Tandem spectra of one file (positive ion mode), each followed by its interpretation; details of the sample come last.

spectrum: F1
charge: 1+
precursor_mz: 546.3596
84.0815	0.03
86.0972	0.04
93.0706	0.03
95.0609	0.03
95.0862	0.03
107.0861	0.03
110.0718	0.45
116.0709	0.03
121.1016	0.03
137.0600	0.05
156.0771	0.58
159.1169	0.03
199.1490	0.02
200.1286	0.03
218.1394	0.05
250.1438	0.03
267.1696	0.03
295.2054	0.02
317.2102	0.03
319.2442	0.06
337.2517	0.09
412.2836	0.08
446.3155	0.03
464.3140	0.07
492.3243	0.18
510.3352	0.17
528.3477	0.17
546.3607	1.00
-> By mass alone: 159.1169 C12H15+, 156.0771 C6H10N3O2+, 121.1016 C9H13+, 86.0972 C5H12N+, 84.0815 C5H10N+. No confident formula. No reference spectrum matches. RT 5.9 min.

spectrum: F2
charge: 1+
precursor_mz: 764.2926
137.0599	1.00 (C8H9O2+)
174.0683	0.04
175.0756	0.49 (C11H11O2+)
187.0753	0.15 (C12H11O2+)
189.0910	0.10 (C12H13O2+)
215.0708	0.09 (C13H11O3+)
233.0810	0.90 (C13H13O4+)
367.1186	0.06 (C21H19O6+)
463.1394	0.06 (C26H23O8+)
541.1884	0.06 (C32H29O8+)
587.1926	0.21 (C33H31O10+)
-> [M+NH4]+ of C40H42O14; a weak lead is Bis-5,5-nortrachelogenin, COc1cc(CC2(O)C(=O)OCC2Cc2cc(OC)c(O)c(-c3cc(CC4COC(=O)C4(O)Cc4ccc(O)c(OC)c4)cc(OC)c3O)c2)ccc1O or something close to it. RT 6.0 min.

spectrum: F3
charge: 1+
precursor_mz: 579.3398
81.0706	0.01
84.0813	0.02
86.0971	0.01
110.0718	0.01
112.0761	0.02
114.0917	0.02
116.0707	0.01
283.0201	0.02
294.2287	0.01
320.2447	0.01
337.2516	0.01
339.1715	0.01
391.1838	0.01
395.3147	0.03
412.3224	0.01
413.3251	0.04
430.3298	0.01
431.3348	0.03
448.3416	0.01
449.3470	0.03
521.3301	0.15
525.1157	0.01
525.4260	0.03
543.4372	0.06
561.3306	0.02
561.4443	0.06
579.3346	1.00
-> Mass differences fit H2O to 561.3306. By mass alone: 114.0917 C6H12NO+, 112.0761 C6H10NO+, 86.0971 C5H12N+, 84.0813 C5H10N+, 81.0706 C6H9+. No confident formula. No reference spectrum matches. RT 6.0 min.

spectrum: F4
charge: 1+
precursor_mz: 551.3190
81.0706	0.19 (C6H9+)
85.0291	0.18 (C4H5O2+)
93.0704	0.12 (C7H9+)
95.0861	0.22 (C7H11+)
105.0704	0.18 (C8H9+)
107.0860	0.17 (C8H11+)
119.0859	0.15 (C9H11+)
121.1016	0.17 (C9H13+)
131.0858	0.14 (C10H11+)
133.1015	0.18 (C10H13+)
135.1171	0.13 (C10H15+)
145.1015	0.22 (C11H13+)
147.1169	0.20 (C11H15+)
157.1017	0.14 (C12H13+)
159.1171	0.39 (C12H15+)
161.1327	0.18 (C12H17+)
173.1326	0.16 (C13H17+)
185.1328	0.16 (C14H17+)
187.1481	0.11 (C14H19+)
199.1484	0.19 (C15H19+)
213.1641	0.17 (C16H21+)
335.2375	0.25
343.2631	0.10 (C23H35O2+)
353.2479	0.68 (C24H33O2+)
355.2635	1.00 (C24H35O2+)
371.2585	0.28 (C24H35O3+)
389.2696	0.24 (C24H37O4+)
533.3476	0.18
-> Likely formula C30H46O9 ([M+H]+, ion C30H47O9+). RT 6.0 min.

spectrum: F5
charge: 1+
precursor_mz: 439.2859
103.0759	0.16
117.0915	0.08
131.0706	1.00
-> By mass alone: 131.0706 C6H11O3+, 117.0915 C6H13O2+, 103.0759 C5H11O2+. Candidate ion formulas, none certain: C28H39O4+ (score 0.40, explains 78%). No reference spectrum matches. RT 6.0 min.

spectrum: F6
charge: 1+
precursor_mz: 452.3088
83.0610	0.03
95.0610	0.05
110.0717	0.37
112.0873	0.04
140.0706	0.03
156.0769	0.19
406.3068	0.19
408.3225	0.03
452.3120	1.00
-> By mass alone: 156.0769 C6H10N3O2+, 95.0610 C5H7N2+, 83.0610 C4H7N2+. No confident formula. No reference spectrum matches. RT 6.1 min.

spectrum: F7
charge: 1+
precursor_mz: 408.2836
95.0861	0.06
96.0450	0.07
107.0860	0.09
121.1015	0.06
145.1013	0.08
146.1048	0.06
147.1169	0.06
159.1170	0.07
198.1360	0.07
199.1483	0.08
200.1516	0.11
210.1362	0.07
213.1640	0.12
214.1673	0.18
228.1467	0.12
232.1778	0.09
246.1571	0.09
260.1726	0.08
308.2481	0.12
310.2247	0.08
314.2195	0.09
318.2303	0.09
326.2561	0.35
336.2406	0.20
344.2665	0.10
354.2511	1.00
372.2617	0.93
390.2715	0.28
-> Mass differences fit 2 H2O to 372.2617, 3 H2O to 354.2511. By mass alone: 159.1170 C12H15+, 147.1169 C11H15+, 145.1013 C11H13+, 121.1015 C9H13+, 107.0860 C8H11+, 96.0450 C5H6NO+, 95.0861 C7H11+. No confident formula. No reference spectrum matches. RT 6.1 min.

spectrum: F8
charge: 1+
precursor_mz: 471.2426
81.0705	0.14 (C6H9+)
93.0705	0.12 (C7H9+)
95.0861	0.15 (C7H11+)
105.0704	0.14 (C8H9+)
107.0861	0.15 (C8H11+)
109.1016	0.11 (C8H13+)
119.0859	0.13 (C9H11+)
121.1016	0.13 (C9H13+)
131.0856	0.10 (C10H11+)
133.1014	0.16 (C10H13+)
135.1169	0.11 (C10H15+)
145.1013	0.16 (C11H13+)
147.1170	0.19 (C11H15+)
157.1014	0.08 (C12H13+)
159.1170	0.25 (C12H15+)
161.1327	0.15 (C12H17+)
173.1326	0.14 (C13H17+)
185.1327	0.10 (C14H17+)
187.1486	0.08 (C14H19+)
199.1482	0.17 (C15H19+)
213.1640	0.14 (C16H21+)
227.1795	0.10 (C17H23+)
241.1953	0.08 (C18H25+)
319.2426	0.13
337.2527	0.36
355.2633	1.00
373.2737	0.11 (C24H37O3+ (loss of H2O4S))
430.2650	0.18
-> Ion formula probably C24H39O7S+. Likely class: Steroids and steroid derivatives. RT 6.1 min.

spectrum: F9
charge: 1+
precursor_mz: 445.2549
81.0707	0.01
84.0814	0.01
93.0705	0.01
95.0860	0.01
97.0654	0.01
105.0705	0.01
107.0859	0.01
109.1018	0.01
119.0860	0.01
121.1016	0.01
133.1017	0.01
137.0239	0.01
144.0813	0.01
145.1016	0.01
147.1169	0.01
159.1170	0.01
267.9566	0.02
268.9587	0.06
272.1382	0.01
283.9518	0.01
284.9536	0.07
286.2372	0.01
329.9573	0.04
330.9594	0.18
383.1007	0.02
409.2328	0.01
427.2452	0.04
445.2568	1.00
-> Ion formula probably C24H38NaO6+. Another ion of the same compound would help confirm this. RT 6.2 min.

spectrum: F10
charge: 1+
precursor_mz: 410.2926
95.0861	0.06 (C7H11+)
171.1168	0.05 (C13H15+)
195.1178	0.04 (C15H15+)
213.1276	0.10 (C15H17O+)
231.1384	0.12
239.1432	0.12
257.1538	0.29
271.1694	0.04
277.1927	0.08
279.1751	0.05 (C20H23O+)
279.2115	0.06 (C21H27+)
281.1910	0.09 (C20H25O+)
283.1697	0.05
303.2109	0.09
311.2372	0.05 (C22H31O+ (loss of CH9NO4))
321.2214	0.62 (C23H29O+ (loss of H11NO4))
339.2321	0.93 (C23H31O2+ (loss of H9NO3))
357.2424	0.55 (C23H33O3+ (loss of 2 H2O + NH3))
375.2530	1.00 (C23H35O4+ (loss of H2O + NH3))
392.2404	0.04
392.2885	0.05
393.2636	0.28 (C23H37O5+ (loss of NH3))
410.2945	0.04 (precursor)
-> Ion formula probably C23H40NO5+. This scan alone may not settle the call. RT 6.2 min.
Possible structures for C23H36O5 [M+NH4]+ (probability): CC(CC(=O)O)C1CCC2C3C(=O)CC4CC(O)CCC4(C)C3CC(O)C12C (0.30) | CC12CCC(O)CC1CC(=O)C1C2CC(O)C2(C)C(CCCC(=O)O)CCC12 (0.03) | not listed (0.67)

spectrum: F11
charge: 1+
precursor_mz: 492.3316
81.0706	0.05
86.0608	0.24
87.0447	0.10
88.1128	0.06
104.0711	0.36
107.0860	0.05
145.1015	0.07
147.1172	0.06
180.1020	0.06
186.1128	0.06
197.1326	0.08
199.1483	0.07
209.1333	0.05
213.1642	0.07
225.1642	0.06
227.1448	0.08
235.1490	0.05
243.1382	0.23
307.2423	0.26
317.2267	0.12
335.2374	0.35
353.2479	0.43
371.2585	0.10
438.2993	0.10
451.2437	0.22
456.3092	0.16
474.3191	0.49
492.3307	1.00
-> Likely formula C28H45NO6 ([M+H]+, ion C28H46NO6+). RT 6.3 min.

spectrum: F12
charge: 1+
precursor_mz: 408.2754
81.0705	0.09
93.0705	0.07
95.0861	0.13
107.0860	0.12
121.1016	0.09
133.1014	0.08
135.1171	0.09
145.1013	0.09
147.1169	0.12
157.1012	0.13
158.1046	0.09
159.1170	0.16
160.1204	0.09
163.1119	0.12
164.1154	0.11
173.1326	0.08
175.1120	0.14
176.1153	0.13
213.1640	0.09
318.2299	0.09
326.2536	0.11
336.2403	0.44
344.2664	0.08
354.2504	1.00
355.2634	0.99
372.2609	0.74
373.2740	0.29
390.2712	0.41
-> Ion formula probably C23H38NO5+. Much of the strong signal is not assigned to this ion. RT 6.4 min.

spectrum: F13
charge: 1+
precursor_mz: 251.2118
111.0558	0.02 (C5H7N2O+)
181.1337	0.18 (C10H17N2O+ (loss of C5H10))
233.1660	0.01
251.2120	1.00 (precursor)
-> Likely formula C15H26N2O ([M+H]+, ion C15H27N2O+). RT 6.4 min.

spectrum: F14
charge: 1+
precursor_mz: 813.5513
147.1171	0.04 (C11H15+)
159.1172	0.07 (C12H15+)
195.1172	0.06 (C15H15+)
199.1481	0.05 (C15H19+)
209.1326	0.05 (C16H17+)
243.1381	0.07 (C16H19O2+)
269.1535	0.05 (C18H21O2+)
305.2265	0.26 (C23H29+)
309.1854	0.05 (C21H25O2+)
323.2372	0.38 (C23H31O+)
333.2213	0.15 (C24H29O+)
341.2476	0.06 (C23H33O2+)
351.2322	0.93 (C24H31O2+)
355.2634	0.24 (C24H35O2+)
369.2428	0.82 (C24H33O3+)
373.2741	0.28 (C24H37O3+)
387.2532	1.00 (C24H35O4+)
405.2640	0.30 (C24H37O5+)
-> Ion formula probably C48H77O10+. RT 6.4 min.

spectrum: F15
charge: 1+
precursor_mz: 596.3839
81.0706	0.04 (C6H9+)
84.0451	0.08 (C4H6NO+)
93.0707	0.04 (C7H9+)
95.0861	0.06 (C7H11+)
96.0449	0.04 (C5H6NO+)
98.0606	0.06 (C5H8NO+)
105.0704	0.07 (C8H9+)
109.1018	0.04 (C8H13+)
121.1017	0.05 (C9H13+)
126.0552	0.47 (C6H8NO2+)
138.0553	1.00 (C7H8NO2+)
144.0658	0.19 (C6H10NO3+)
147.1169	0.06 (C11H15+)
168.0656	0.40 (C8H10NO3+)
186.0763	0.39 (C8H12NO4+)
204.0868	0.97 (C8H14NO5+)
222.0972	0.06 (C8H16NO6+)
266.1403	0.08 (C14H20NO4+)
293.2113	0.04 (C18H29O3+)
302.1097	0.05
357.2775	0.10
578.3575	0.06
-> [M+H]+ of C32H53NO9; a weak lead is CC(=O)NC1C(OC2CC3C4CCC(C(C)CCC(=O)O)C4(C)CCC3C3(C)CCC(O)CC23)OC(CO)C(O)C1O or something close to it. Likely class: Steroids and steroid derivatives. RT 6.4 min.
Possible structures for C32H53NO9 [M+H]+ (probability): CC(=O)NC1C(OC2CC3C4CCC(C(C)CCC(=O)O)C4(C)CCC3C3(C)CCC(O)CC23)OC(CO)C(O)C1O (0.11) | CC(=O)NC1C(OC2CCC3(C)C(C2)CC(O)C2C3CCC3(C)C(C(C)CCC(=O)O)CCC23)OC(CO)C(O)C1O (0.08) | CC(=O)NC1C(OC2CC3CC(O)CCC3(C)C3CCC4(C)C(C(C)CCC(=O)O)CCC4C23)OC(CO)C(O)C1O (0.05) | CC(=O)NC1C(OC2CCC3(C)C(CCC4C3CC(O)C3(C)C(C(C)CCC(=O)O)CCC43)C2)OC(CO)C(O)C1O (0.05) | CC(=O)NC1C(OC2CCC3(C)C(C2)C(O)CC2C4CCC(C(C)CCC(=O)O)C4(C)CCC23)OC(CO)C(O)C1O (0.04) | not listed (0.67)

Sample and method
Source: Mus musculus
Instrument: Q Exactive
Study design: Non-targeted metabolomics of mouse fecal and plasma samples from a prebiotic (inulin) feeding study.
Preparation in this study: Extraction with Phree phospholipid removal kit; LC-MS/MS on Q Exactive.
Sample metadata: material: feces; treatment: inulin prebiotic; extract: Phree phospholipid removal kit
Project: Plasma and Fecal Samples
Keywords: metabolomics, plasma
